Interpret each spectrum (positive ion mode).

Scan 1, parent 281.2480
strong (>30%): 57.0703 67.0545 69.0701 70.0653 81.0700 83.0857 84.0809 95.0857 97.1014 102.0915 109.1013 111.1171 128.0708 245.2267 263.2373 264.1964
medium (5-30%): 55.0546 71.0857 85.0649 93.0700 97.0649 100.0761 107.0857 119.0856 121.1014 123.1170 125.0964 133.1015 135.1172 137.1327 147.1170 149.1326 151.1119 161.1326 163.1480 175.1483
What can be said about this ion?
Losses from the precursor: H2O to 263.2373, 2 H2O to 245.2267. Fragments with one fitting formula: 163.1480 C12H19+, 151.1119 C10H15O+, 149.1326 C11H17+, 137.1327 C10H17+, 135.1172 C10H15+, 125.0964 C8H13O+, 123.1170 C9H15+, 121.1014 C9H13+, 111.1171 C8H15+, 109.1013 C8H13+, 107.0857 C8H11+, 97.1014 C7H13+, 97.0649 C6H9O+, 95.0857 C7H11+, 93.0700 C7H9+, 85.0649 C5H9O+, 83.0857 C6H11+, 81.0700 C6H9+, 71.0857 C5H11+, 70.0653 C4H8N+, 69.0701 C5H9+, 67.0545 C5H7+, 57.0703 C4H9+, 55.0546 C4H7+. Commonly read as 70.0653 (proline immonium), though other structures fit. Eluted at 11.9 min.

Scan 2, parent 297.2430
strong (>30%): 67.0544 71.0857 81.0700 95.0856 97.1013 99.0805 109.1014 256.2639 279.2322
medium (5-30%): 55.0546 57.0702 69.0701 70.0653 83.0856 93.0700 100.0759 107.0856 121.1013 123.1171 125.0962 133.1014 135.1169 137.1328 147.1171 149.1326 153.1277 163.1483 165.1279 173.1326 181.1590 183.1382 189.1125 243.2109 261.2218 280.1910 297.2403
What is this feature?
Losses from the precursor: H2O to 279.2322, 2 H2O to 261.2218, 3 H2O to 243.2109. Fragments with one fitting formula: 165.1279 C11H17O+, 163.1483 C12H19+, 153.1277 C10H17O+, 149.1326 C11H17+, 137.1328 C10H17+, 135.1169 C10H15+, 125.0962 C8H13O+, 123.1171 C9H15+, 121.1013 C9H13+, 109.1014 C8H13+, 107.0856 C8H11+, 99.0805 C6H11O+, 97.1013 C7H13+, 95.0856 C7H11+, 93.0700 C7H9+, 83.0856 C6H11+, 81.0700 C6H9+, 71.0857 C5H11+, 70.0653 C4H8N+, 69.0701 C5H9+, 67.0544 C5H7+, 57.0702 C4H9+, 55.0546 C4H7+. Eluted at 11.9 min.

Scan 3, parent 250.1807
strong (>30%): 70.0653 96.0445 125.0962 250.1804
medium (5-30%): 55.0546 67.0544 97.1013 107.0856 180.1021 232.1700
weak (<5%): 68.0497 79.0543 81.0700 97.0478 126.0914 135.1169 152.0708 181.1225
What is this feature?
[M+H]+ of C15H23NO2; best candidate, uncertain: 1-(2,3-dihydro-1H-pyrrol-1-yl)-2-methyldec-8-ene-1,3-dione, CC=CCCCCC(=O)C(C)C(=O)N1C=CCC1. Likely class: Organooxygen compounds. Eluted at 11.9 min.
Structure candidates for C15H23NO2 [M+H]+, most likely first: 51% 1-(2,3-dihydro-1H-pyrrol-1-yl)-2-methyldec-8-ene-1,3-dione, CC=CCCCCC(=O)C(C)C(=O)N1C=CCC1; 49% other
Assigned peaks: 55.0546 = C4H7+; 67.0544 = C5H7+; 68.0497 = C4H6N+; 70.0653 = C4H8N+; 81.0700 = C6H9+; 96.0445 = C5H6NO+; 97.1013 = C7H13+; 107.0856 = C8H11+; 125.0962 = C8H13O+; 152.0708 = C8H10NO2+ (loss of C7H14); 180.1021 = C10H14NO2+ (loss of C5H10); 181.1225 = C11H17O2+ (loss of C4H7N); 232.1700 = C15H22NO+ (loss of H2O); 250.1804 = C15H24NO2+ (precursor)

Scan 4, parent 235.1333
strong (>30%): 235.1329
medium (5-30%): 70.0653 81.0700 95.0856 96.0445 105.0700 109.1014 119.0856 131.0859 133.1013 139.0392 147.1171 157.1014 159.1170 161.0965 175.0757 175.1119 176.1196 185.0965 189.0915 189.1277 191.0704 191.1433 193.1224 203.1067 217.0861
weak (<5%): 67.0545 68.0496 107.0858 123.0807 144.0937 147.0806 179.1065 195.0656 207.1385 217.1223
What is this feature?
Losses from the precursor: CH4O to 203.1067, CH2O2 to 189.1277, C2H6O to 189.0915, C2H4O2 to 175.1119. Fragments with one fitting formula: 159.1170 C12H15+, 157.1014 C12H13+, 147.1171 C11H15+, 139.0392 C7H7O3+, 133.1013 C10H13+, 131.0859 C10H11+, 123.0807 C8H11O+, 119.0856 C9H11+, 109.1014 C8H13+, 107.0858 C8H11+, 105.0700 C8H9+, 95.0856 C7H11+, 81.0700 C6H9+, 70.0653 C4H8N+, 68.0496 C4H6N+, 67.0545 C5H7+. Commonly read as 70.0653 (proline immonium), though other structures fit. Eluted at 12.0 min.

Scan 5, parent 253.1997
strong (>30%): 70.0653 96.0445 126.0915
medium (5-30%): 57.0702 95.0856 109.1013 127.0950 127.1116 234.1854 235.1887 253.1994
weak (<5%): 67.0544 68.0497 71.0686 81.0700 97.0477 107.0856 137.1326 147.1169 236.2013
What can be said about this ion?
Composition C15H26NO2+; not identified further. What was isolated is the M+1 isotope of that ion. Eluted at 12.0 min.

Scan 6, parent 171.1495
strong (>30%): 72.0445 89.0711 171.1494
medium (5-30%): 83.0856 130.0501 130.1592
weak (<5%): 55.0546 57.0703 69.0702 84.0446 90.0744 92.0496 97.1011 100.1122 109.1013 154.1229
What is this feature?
Ion C9H19N2O+, likely [M+H]+ of C9H18N2O; structure open. Eluted at 12.0 min.
Structure candidates for C9H18N2O [M+H]+, most likely first: 24% 3-Cyclohexyl-1,1-dimethylurea, CN(C)C(=O)NC1CCCCC1; 76% other
Assigned peaks: 55.0546 = C4H7+; 72.0445 = C3H6NO+ (loss of C6H13N); 83.0856 = C6H11+ (loss of C3H8N2O); 84.0446 = C4H6NO+ (loss of C5H13N); 89.0711 = C3H9N2O+ (loss of C6H10); 100.1122 = C6H14N+ (loss of C3H5NO); 154.1229 = C9H16NO+ (loss of NH3); 171.1494 = C9H19N2O+ (precursor)

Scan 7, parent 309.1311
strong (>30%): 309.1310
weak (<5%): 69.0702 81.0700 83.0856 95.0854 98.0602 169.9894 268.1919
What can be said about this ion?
Best ion formula, uncertain: C14H22NaO6+. This scan alone may not settle the call. Eluted at 12.1 min.

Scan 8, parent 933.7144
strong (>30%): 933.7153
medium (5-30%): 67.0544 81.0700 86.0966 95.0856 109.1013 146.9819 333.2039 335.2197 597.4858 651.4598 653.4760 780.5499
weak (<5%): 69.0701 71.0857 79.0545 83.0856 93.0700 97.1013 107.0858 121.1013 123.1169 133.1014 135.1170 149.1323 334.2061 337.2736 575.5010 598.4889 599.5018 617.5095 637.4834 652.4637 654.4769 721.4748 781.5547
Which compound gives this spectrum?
Fragments with one fitting formula: 149.1323 C11H17+, 135.1170 C10H15+, 133.1014 C10H13+, 123.1169 C9H15+, 121.1013 C9H13+, 109.1013 C8H13+, 107.0858 C8H11+, 97.1013 C7H13+, 95.0856 C7H11+, 93.0700 C7H9+, 86.0966 C5H12N+, 83.0856 C6H11+, 81.0700 C6H9+, 79.0545 C6H7+, 71.0857 C5H11+, 69.0701 C5H9+, 67.0544 C5H7+. Eluted at 12.1 min.

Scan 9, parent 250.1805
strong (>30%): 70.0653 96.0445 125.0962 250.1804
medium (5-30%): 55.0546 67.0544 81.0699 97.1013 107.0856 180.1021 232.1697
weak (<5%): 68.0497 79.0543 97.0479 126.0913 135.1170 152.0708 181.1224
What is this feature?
[M+H]+ of C15H23NO2; best candidate, uncertain: 1-(2,3-dihydro-1H-pyrrol-1-yl)-2-methyldec-8-ene-1,3-dione, CC=CCCCCC(=O)C(C)C(=O)N1C=CCC1. Eluted at 12.1 min.
Structure candidates for C15H23NO2 [M+H]+, most likely first: 51% 1-(2,3-dihydro-1H-pyrrol-1-yl)-2-methyldec-8-ene-1,3-dione, CC=CCCCCC(=O)C(C)C(=O)N1C=CCC1; 49% other
Assigned peaks: 55.0546 = C4H7+; 67.0544 = C5H7+; 68.0497 = C4H6N+; 70.0653 = C4H8N+; 81.0699 = C6H9+; 96.0445 = C5H6NO+; 97.1013 = C7H13+; 107.0856 = C8H11+; 125.0962 = C8H13O+; 180.1021 = C10H14NO2+ (loss of C5H10); 232.1697 = C15H22NO+ (loss of H2O); 250.1804 = C15H24NO2+ (precursor)

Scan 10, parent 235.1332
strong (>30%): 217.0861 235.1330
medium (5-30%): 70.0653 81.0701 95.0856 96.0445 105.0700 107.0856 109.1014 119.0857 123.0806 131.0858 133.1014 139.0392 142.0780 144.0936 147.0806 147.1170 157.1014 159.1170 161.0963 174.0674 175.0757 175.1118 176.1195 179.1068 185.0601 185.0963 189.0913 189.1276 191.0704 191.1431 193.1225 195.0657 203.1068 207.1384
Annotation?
Losses from the precursor: CH4O to 203.1068, CH2O2 to 189.1276, C2H6O to 189.0913, C2H4O2 to 175.1118. Fragments with one fitting formula: 159.1170 C12H15+, 157.1014 C12H13+, 147.1170 C11H15+, 139.0392 C7H7O3+, 133.1014 C10H13+, 131.0858 C10H11+, 123.0806 C8H11O+, 119.0857 C9H11+, 109.1014 C8H13+, 107.0856 C8H11+, 105.0700 C8H9+, 95.0856 C7H11+, 81.0701 C6H9+, 70.0653 C4H8N+. Commonly read as 70.0653 (proline immonium), though other structures fit. Eluted at 12.1 min.

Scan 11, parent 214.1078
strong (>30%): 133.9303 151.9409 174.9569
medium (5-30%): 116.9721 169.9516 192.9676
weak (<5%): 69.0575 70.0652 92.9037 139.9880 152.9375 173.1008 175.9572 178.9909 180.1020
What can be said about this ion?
Composition C10H16NO4+; not identified further. This scan alone may not settle the call. Much of the strong signal is not assigned to this ion. Eluted at 12.1 min.

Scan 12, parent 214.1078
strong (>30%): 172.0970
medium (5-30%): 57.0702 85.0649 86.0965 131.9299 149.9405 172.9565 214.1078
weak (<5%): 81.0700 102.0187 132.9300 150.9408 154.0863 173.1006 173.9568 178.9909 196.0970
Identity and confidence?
Ion C10H16NO4+, likely [M+H]+ of C10H15NO4; structure open. Eluted at 12.1 min.
Assigned peaks: 57.0702 = C4H9+; 85.0649 = C5H9O+; 86.0965 = C5H12N+; 172.0970 = C8H14NO3+ (loss of C2H2O); 214.1078 = C10H16NO4+ (precursor)

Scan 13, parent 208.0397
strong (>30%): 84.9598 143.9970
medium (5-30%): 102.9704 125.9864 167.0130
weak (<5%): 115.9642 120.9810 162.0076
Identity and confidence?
Reads as calcium adduct ion (CaC7H10N3O2+). Eluted at 12.2 min.

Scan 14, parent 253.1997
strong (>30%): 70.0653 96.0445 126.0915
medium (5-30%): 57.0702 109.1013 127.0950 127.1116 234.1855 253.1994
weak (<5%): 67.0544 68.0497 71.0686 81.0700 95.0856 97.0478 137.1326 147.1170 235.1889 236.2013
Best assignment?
Composition C15H26NO2+; not identified further. What was isolated is the M+1 isotope of that ion. Eluted at 12.2 min.

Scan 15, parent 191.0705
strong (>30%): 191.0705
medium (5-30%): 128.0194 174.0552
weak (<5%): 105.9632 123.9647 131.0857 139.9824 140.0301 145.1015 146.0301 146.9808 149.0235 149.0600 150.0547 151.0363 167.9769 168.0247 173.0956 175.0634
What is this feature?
Best ion formula, uncertain: C11H11O3+. Another ion of the same compound would help confirm this. Eluted at 12.2 min.

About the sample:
Species named by the depositors: Alternaria
Mass spectrometer: Q Exactive
Run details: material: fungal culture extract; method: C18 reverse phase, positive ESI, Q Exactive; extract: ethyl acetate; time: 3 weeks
Dataset: Chemical and Genetic Fungal Diversity
Accession: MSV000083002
